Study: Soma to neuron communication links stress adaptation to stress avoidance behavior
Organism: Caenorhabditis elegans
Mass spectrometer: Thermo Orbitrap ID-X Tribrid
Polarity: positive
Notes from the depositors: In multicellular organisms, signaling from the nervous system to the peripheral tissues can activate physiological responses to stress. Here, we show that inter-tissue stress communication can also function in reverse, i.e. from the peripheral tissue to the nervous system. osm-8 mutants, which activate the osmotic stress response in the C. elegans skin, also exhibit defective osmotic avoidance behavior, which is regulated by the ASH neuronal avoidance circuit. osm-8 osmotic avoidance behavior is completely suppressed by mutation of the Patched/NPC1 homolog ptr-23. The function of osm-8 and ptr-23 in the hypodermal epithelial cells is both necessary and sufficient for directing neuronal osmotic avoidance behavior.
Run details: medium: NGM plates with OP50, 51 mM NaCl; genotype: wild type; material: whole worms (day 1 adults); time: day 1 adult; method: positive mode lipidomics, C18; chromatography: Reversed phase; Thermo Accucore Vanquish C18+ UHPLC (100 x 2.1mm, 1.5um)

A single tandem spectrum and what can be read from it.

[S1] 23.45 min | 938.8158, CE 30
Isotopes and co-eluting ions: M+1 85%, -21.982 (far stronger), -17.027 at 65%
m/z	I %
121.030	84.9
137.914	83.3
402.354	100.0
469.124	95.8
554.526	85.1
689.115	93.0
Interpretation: Best ion formula, uncertain: C58H109NNaO6+. This ion alone may not settle the call. Much of the strong signal is not assigned to this ion.
